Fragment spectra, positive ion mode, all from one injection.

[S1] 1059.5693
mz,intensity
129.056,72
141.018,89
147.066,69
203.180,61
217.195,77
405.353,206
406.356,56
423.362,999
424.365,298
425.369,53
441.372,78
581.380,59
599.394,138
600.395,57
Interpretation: Likely formula C53H86O21 ([M+H]+, ion C53H87O21+). tR 5.9 min.
Fragment ions: 599.394: C36H55O7+; 423.362: C30H47O+; 405.353: C30H45+; 217.195: C16H25+; 203.180: C15H23+; 147.066: C6H11O4+; 141.018: C6H5O4+; 129.056: C6H9O3+

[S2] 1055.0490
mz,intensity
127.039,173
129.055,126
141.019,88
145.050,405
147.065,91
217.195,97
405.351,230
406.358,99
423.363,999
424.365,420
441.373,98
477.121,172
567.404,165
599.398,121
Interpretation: By mass alone: 145.050 C6H9O4+, 141.019 C6H5O4+, 129.055 C6H9O3+, 127.039 C6H7O3+. tR 6.2 min.

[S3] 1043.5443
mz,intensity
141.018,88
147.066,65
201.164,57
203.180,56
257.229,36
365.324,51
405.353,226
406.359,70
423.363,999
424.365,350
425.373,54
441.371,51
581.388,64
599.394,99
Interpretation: Likely formula C52H82O21 ([M+H]+, ion C52H83O21+). tR 5.9 min.
Fragment ions: 599.394: C36H55O7+; 423.363: C30H47O+; 405.353: C30H45+; 203.180: C15H23+; 201.164: C15H21+; 147.066: C6H11O4+; 141.018: C6H5O4+

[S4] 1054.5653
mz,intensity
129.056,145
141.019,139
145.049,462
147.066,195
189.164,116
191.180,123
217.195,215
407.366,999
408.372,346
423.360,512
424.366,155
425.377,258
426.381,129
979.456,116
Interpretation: Best ion formula, uncertain: C54H85O20+. The selected precursor is its M+1 isotope peak. tR 6.2 min.

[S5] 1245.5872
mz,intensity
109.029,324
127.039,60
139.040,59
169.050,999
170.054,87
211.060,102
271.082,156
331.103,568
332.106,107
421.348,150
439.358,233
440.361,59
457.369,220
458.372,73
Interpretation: Tentatively Soyasaponin Ah, CC(=O)OCC1OC(OC2C(O)COC(OC3C(O)C(C)(C)CC4C5=CCC6C7(C)CCC(OC8OC(C(=O)O)C(O)C(O)C8OC8OCC(O)C(O)C8O)C(C)(CO)C7CCC6(C)C5(C)CCC43C)C2O)C(OC(C)=O)C(OC(C)=O)C1OC(C)=O or a related isomer (C60H92O27, [M+H]+). Class: Prenol lipids. tR 5.6 min.
Structure candidates for C60H92O27 [M+H]+, most likely first: Soyasaponin Ah, CC(=O)OCC1OC(OC2C(O)COC(OC3C(O)C(C)(C)CC4C5=CCC6C7(C)CCC(OC8OC(C(=O)O)C(O)C(O)C8OC8OCC(O)C(O)C8O)C(C)(CO)C7CCC6(C)C5(C)CCC43C)C2O)C(OC(C)=O)C(OC(C)=O)C1OC(C)=O: 0.69; something else: 0.31
Fragment ions: 457.369: C30H49O3+; 439.358: C30H47O2+; 421.348: C30H45O+; 331.103: C14H19O9+; 271.082: C12H15O7+; 211.060: C10H11O5+; 169.050: C8H9O4+; 139.040: C7H7O3+; 127.039: C6H7O3+; 109.029: C6H5O2+

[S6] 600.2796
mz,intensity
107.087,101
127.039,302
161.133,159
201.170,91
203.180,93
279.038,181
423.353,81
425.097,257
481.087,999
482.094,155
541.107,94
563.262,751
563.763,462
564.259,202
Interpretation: Losses from the precursor: 2 H2O to 564.259. By mass alone: 161.133 C12H17+, 127.039 C6H7O3+. tR 6.1 min.

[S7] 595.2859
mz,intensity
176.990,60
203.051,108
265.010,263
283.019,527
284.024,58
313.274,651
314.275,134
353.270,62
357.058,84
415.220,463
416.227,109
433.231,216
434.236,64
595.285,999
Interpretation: Likely the lipid LPI 16:0 (C25H49O12P, [M+Na]+). tR 6.8 min.
Fragment ions: 595.285: C25H49NaO12P+ precursor; 357.058: C9H19NaO11P+; 353.270: C21H37O4+; 313.274: C19H37O3+; 283.019: C6H13NaO9P+; 265.010: C6H11NaO8P+

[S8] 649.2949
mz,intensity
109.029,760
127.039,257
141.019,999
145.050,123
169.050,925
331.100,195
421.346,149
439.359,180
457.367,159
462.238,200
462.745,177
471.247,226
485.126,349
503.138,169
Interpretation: By mass alone: 141.019 C6H5O4+, 127.039 C6H7O3+, 109.029 C6H5O2+. tR 5.6 min.

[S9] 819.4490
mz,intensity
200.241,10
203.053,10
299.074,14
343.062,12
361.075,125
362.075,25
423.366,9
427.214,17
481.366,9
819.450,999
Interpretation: Tentatively Soyasaponin III, CC1(C)CC(O)C2(C)CCC3(C)C(=CCC4C5(C)CCC(OC6OC(C(=O)O)C(O)C(O)C6OC6OC(CO)C(O)C(O)C6O)C(C)(CO)C5CCC43C)C2C1 or a related isomer (C42H68O14, [M+Na]+). Class: Prenol lipids. tR 5.9 min.
Structure candidates for C42H68O14 [M+Na]+, most likely first: Soyasaponin III, CC1(C)CC(O)C2(C)CCC3(C)C(=CCC4C5(C)CCC(OC6OC(C(=O)O)C(O)C(O)C6OC6OC(CO)C(O)C(O)C6O)C(C)(CO)C5CCC43C)C2C1: 0.57; CC1(C)CC2C3=CCC4C5(C)CCC(OC6OC(C(=O)O)C(O)C(O)C6OC6OC(CO)C(O)C(O)C6O)C(C)(CO)C5CCC4(C)C3(C)CCC2(C)CC1O: 0.06; CC1(C)CCC2(CO)C(O)CC3(C)C(=CCC4C5(C)CCC(OC6OC(C(=O)O)C(O)C(O)C6OC6OC(CO)C(O)C(O)C6O)C(C)(C)C5CCC43C)C2C1: 0.06; something else: 0.31
Fragment ions: 819.450: C42H68NaO14+ precursor; 481.366: C30H50NaO3+; 427.214: C25H31O6+; 361.075: C12H18NaO11+; 343.062: C21H11O5+; 299.074: C11H16NaO8+; 203.053: C6H12NaO6+

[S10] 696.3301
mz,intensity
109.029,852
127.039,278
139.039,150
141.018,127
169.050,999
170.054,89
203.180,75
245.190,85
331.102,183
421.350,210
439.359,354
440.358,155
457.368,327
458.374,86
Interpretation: By mass alone: 169.050 C8H9O4+, 139.039 C7H7O3+, 109.029 C6H5O2+. tR 5.5 min.

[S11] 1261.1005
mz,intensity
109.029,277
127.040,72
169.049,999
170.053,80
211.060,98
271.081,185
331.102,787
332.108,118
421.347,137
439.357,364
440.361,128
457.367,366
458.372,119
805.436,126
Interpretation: By mass alone: 127.040 C6H7O3+, 109.029 C6H5O2+. tR 5.6 min.

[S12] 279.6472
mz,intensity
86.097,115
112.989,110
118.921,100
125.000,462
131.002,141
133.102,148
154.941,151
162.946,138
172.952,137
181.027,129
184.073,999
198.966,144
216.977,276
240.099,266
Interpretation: No annotation. tR 6.7 min.

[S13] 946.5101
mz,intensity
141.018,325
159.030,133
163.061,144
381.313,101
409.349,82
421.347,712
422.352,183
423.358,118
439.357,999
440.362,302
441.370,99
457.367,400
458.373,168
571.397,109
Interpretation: By mass alone: 163.061 C6H11O5+. tR 5.6 min.

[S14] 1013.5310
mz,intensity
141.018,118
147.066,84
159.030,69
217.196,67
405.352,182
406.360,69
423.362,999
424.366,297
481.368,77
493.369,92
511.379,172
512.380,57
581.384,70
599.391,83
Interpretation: Likely formula C51H80O20 ([M+H]+, ion C51H81O20+). Class: Prenol lipids. tR 5.8 min.
Structure candidates for C51H80O20 [M+H]+, most likely first: CC1OC(OC2C(OC3C(OC4CCC5(C)C(CCC6(C)C5CC=C5C7CC(C)(C)CC(OC=CC(=O)O)C7(C)CCC56C)C4(C)CO)OC(C(=O)O)C(O)C3O)OC(CO)C(O)C2O)C(O)C(O)C1O: 0.45; something else: 0.55
Fragment ions: 581.384: C36H53O6+; 511.379: C33H51O4+; 493.369: C33H49O3+; 481.368: C32H49O3+; 423.362: C30H47O+; 405.352: C30H45+; 217.196: C16H25+; 159.030: C6H7O5+; 147.066: C6H11O4+; 141.018: C6H5O4+

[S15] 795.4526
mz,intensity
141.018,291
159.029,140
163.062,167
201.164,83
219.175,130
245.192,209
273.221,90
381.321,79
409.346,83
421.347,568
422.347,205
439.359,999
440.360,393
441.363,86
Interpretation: [M+H]+ of C42H66O14; probably CC1(C)CC(=O)C2(C)CCC3(C)C(=CCC4C5(C)CCC(OC6OC(C(=O)O)C(O)C(O)C6OC6OC(CO)C(O)C(O)C6O)C(C)(CO)C5CCC43C)C2C1 or a near isomer. tR 6.1 min.
Fragment ions: 439.359: C30H47O2+; 421.347: C30H45O+; 409.346: C29H45O+; 219.175: C15H23O+; 201.164: C15H21+; 159.029: C6H7O5+; 141.018: C6H5O4+

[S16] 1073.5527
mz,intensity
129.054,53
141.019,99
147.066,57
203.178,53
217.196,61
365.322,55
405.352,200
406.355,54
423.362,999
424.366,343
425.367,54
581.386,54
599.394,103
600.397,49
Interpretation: Likely formula C53H84O22 ([M+H]+, ion C53H85O22+). tR 5.7 min.
Fragment ions: 599.394: C36H55O7+; 423.362: C30H47O+; 405.352: C30H45+; 365.322: C27H41+; 217.196: C16H25+; 147.066: C6H11O4+; 141.019: C6H5O4+; 129.054: C6H9O3+

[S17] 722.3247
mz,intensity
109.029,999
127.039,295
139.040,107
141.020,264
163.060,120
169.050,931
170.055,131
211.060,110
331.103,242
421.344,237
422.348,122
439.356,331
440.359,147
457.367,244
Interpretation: By mass alone: 169.050 C8H9O4+, 127.039 C6H7O3+, 109.029 C6H5O2+. tR 5.5 min.

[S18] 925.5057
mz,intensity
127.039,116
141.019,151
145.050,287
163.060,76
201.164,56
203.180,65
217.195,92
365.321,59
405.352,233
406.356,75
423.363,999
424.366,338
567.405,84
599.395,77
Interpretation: By mass alone: 145.050 C6H9O4+, 141.019 C6H5O4+, 127.039 C6H7O3+. tR 6.2 min.

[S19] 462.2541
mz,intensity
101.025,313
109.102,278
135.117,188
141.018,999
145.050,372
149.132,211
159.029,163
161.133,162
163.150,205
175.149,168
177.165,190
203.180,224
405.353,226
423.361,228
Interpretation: By mass alone: 161.133 C12H17+, 145.050 C6H9O4+, 135.117 C10H15+. tR 6.2 min.

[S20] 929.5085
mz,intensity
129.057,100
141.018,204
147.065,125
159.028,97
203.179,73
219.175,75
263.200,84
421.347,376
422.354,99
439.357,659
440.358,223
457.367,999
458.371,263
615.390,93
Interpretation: Composition C47H77O18+; not identified further. tR 5.5 min.

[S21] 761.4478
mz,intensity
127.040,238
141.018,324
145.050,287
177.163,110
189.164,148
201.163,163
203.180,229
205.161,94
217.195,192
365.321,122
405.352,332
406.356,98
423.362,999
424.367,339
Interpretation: Best ion formula, uncertain: C42H65O12+. tR 6.7 min.
Fragment ions: 423.362: C30H47O+; 405.352: C30H45+; 365.321: C27H41+; 217.195: C16H25+; 203.180: C15H23+; 189.164: C14H21+; 145.050: C6H9O4+; 141.018: C6H5O4+; 127.040: C6H7O3+

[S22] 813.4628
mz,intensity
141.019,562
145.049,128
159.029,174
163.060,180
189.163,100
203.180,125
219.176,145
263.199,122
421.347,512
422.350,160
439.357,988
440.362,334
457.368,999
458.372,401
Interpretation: Tentatively Kudzusaponin SA1, CC1(C)CC2C3=CCC4C5(C)CCC(OC6OC(C(=O)O)C(O)C(O)C6OC6OC(CO)C(O)C(O)C6O)C(C)(CO)C5CCC4(C)C3(C)CCC2(C)C(O)C1O or a related isomer (C42H68O15, [M+H]+). tR 5.6 min.
Structure candidates for C42H68O15 [M+H]+, most likely first: Kudzusaponin SA1, CC1(C)CC2C3=CCC4C5(C)CCC(OC6OC(C(=O)O)C(O)C(O)C6OC6OC(CO)C(O)C(O)C6O)C(C)(CO)C5CCC4(C)C3(C)CCC2(C)C(O)C1O: 0.35; CC1(CO)CCC2(CO)C(O)CC3(C)C(=CCC4C5(C)CCC(OC6OC(C(=O)O)C(O)C(OC7OC(CO)C(O)C(O)C7O)C6O)C(C)(C)C5CCC43C)C2C1: 0.04; CC1(CO)CC(O)C2(C)CCC3(C)C(=CCC4C5(C)CCC(OC6OC(C(=O)O)C(O)C(O)C6OC6OC(CO)C(O)C(O)C6O)C(C)(CO)C5CCC43C)C2C1: 0.04; something else: 0.57
Fragment ions: 457.368: C30H49O3+; 439.357: C30H47O2+; 421.347: C30H45O+; 219.176: C15H23O+; 203.180: C15H23+; 189.163: C14H21+; 163.060: C6H11O5+; 159.029: C6H7O5+; 145.049: C6H9O4+; 141.019: C6H5O4+

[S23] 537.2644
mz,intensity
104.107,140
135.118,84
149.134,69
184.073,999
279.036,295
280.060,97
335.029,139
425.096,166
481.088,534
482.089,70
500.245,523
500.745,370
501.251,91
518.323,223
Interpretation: By mass alone: 135.118 C10H15+, 104.107 C5H14NO+. tR 5.8 min.

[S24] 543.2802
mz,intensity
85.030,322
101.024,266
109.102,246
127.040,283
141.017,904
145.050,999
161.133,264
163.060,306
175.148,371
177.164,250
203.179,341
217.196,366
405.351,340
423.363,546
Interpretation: Best ion formula, uncertain: C27H43O11+. This spectrum alone may not be enough to confirm it. tR 6.0 min.
Structure candidates for C27H42O11 [M+H]+, most likely first: Cortolone-3-glucuronide, CC12CC(OC3OC(C(=O)O)C(O)C(O)C3O)CCC1CCC1C2C(=O)CC2(C)C1CCC2(O)C(O)CO: 0.18; CC12CCC(OC3OC(C(=O)O)C(O)C(O)C3O)CC1CCC1C2C(=O)CC2(C)C1CCC2(O)C(O)CO: 0.10; something else: 0.72
Fragment ions: 217.196: C16H25+; 203.179: C15H23+; 177.164: C13H21+; 175.148: C13H19+; 161.133: C12H17+; 145.050: C6H9O4+; 127.040: C6H7O3+; 109.102: C8H13+; 101.024: C4H5O3+

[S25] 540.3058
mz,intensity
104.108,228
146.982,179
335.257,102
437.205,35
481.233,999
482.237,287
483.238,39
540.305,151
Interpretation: Likely formula C26H48NO7P ([M+Na]+, ion C26H48NNaO7P+). Class: Glycerophospholipids. tR 6.5 min.
Fragment ions: 540.305: C26H48NNaO7P+ precursor; 481.233: C23H39NaO7P+ (C3H9N lost); 335.257: C19H36NaO3+; 146.982: C2H5NaO4P+; 104.108: C5H14NO+

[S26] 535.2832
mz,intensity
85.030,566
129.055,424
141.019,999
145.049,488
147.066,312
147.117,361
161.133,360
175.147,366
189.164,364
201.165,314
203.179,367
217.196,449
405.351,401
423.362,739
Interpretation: By mass alone: 161.133 C12H17+, 147.117 C11H15+, 147.066 C6H11O4+, 141.019 C6H5O4+, 129.055 C6H9O3+. tR 6.1 min.

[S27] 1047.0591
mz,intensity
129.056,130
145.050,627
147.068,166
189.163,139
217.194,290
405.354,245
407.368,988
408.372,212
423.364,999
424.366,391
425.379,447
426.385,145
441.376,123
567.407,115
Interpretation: By mass alone: 145.050 C6H9O4+, 129.056 C6H9O3+. tR 6.2 min.

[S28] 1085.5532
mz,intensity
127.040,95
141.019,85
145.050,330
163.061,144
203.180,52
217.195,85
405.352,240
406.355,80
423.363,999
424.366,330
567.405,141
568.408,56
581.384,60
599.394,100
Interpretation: [M+H]+ of C54H84O22; probably CC1=C(O)C(=O)CC(OC2CC(C)(C)CC3C4=CCC5C6(C)CCC(OC7OC(C(=O)O)C(O)C(O)C7OC7OC(CO)C(O)C(O)C7OC7OC(CO)C(O)C(O)C7O)C(C)(CO)C6CCC5(C)C4(C)CCC23C)O1 or a near isomer. Class: Prenol lipids. tR 6.0 min.
Structure candidates for C54H84O22 [M+H]+, most likely first: CC1=C(O)C(=O)CC(OC2CC(C)(C)CC3C4=CCC5C6(C)CCC(OC7OC(C(=O)O)C(O)C(O)C7OC7OC(CO)C(O)C(O)C7OC7OC(CO)C(O)C(O)C7O)C(C)(CO)C6CCC5(C)C4(C)CCC23C)O1: 0.70; CC1=C(O)C(=O)CC(OC23CCC(C)(C)CC2C2=CCC4C5(C)CCC(OC6OC(C(=O)O)C(O)C(O)C6OC6OC(CO)C(O)C(O)C6OC6OC(CO)C(O)C(O)C6O)C(C)(CO)C5CCC4(C)C2(C)CC3C)O1: 0.07; something else: 0.23
Fragment ions: 599.394: C36H55O7+; 423.363: C30H47O+; 405.352: C30H45+; 217.195: C16H25+; 203.180: C15H23+; 163.061: C6H11O5+; 145.050: C6H9O4+; 141.019: C6H5O4+; 127.040: C6H7O3+

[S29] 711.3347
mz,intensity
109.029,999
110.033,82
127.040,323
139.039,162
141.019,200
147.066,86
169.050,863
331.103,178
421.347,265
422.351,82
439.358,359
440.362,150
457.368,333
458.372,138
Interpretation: By mass alone: 147.066 C6H11O4+, 141.019 C6H5O4+, 109.029 C6H5O2+. tR 5.4 min.

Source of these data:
Source given for the study: food metagenome
MS platform: maXis
Preparation in this study: Ethanol extraction of food samples; C18 reversed-phase UHPLC on a Bruker maXis Impact, positive-mode LC-MS/MS.
Sample: material: soybeans, organic; method: 10 ul injection; extract: ethanol; food group: Soybeans_cooked_fat_not_added_in_cooking
Dataset: GFOP - Food - Plate15 grain
Tags: Global FoodOmics, GFOP, food, grain, metabolome, microbiome
